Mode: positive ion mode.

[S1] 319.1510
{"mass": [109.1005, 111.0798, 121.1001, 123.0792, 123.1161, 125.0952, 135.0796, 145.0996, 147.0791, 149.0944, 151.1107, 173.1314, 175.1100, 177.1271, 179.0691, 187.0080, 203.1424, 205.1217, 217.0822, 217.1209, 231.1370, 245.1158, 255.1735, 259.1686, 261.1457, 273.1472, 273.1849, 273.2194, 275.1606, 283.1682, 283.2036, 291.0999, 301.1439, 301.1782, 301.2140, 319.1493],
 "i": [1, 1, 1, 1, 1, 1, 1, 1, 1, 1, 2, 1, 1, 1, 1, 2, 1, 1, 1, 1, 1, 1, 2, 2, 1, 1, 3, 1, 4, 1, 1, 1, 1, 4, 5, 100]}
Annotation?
Tentative composition C16H24NaO5+. Confidence 0.57. Eluted at 8.2 min.
Annotated peaks: 109.1005 = C8H13+; 111.0798 = C7H11O+; 121.1001 = C9H13+; 123.0792 = C8H11O+; 123.1161 = C9H15+; 125.0952 = C8H13O+; 135.0796 = C9H11O+; 147.0791 = C10H11O+; 151.1107 = C10H15O+; 173.1314 = C13H17+; 177.1271 = C12H17O+; 179.0691 = C10H11O3+; 203.1424 = C14H19O+; 205.1217 = C13H17O2+; 217.0822 = C11H14NaO3+; 217.1209 = C14H17O2+; 231.1370 = C15H19O2+ (CH5NaO3 lost); 245.1158 = C15H17O3+ (CH7NaO2 lost); 261.1457 = C14H22NaO3+ (C2H2O2 lost); 275.1606 = C15H24NaO3+ (CO2 lost); 319.1493 = precursor

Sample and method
Source given for the study: environmental samples
MS platform: LTQ Orbitrap Elite
Study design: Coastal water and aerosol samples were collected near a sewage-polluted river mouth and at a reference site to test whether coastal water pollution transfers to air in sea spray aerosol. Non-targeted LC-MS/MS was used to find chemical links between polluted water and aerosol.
Material: sea spray aerosol on filter
Study: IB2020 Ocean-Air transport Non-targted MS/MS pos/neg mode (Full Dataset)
